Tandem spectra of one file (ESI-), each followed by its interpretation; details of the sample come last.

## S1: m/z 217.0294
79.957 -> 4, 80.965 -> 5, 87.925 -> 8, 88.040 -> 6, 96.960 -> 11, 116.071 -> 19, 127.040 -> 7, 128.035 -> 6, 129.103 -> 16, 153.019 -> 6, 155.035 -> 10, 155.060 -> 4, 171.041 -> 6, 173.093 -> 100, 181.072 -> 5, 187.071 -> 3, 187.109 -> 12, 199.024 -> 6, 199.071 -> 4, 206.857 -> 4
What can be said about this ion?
No annotation. The spectrum may be mixed. Retention 1.2 min. Energy setting: 30.

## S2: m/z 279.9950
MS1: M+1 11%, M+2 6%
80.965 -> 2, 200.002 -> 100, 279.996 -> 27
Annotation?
Best ion formula, uncertain: C8H10NO6S2-. (p = 0.56). Retention 1.2 min. Energy setting: 30.
Assigned peaks: 279.996 precursor | 200.002 C7H6NO4S- loss of CH4O2S

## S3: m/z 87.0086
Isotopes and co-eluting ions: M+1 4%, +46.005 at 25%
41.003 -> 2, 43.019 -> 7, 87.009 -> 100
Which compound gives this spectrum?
Composition C3H3O3-; not identified further. (p = 1.00). Retention 1.2 min. Energy setting: 30.
Assigned peaks: 87.009 precursor | 43.019 C2H3O- loss of CO2 | 41.003 C2HO- loss of CH2O2

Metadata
Organism or sample type: Mus musculus
Mass spectrometer: Thermo Orbitrap Exploris 120
Preparation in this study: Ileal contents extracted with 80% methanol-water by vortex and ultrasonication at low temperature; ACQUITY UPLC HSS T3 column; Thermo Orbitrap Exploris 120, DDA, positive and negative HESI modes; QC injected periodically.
Dose: 24 mg/kg
Extract: 80% methanol-water
Material: ileal contents
Time: 8 weeks
Treatment: sodium fluoride (gavage)
Strain: C57BL/6J
Title: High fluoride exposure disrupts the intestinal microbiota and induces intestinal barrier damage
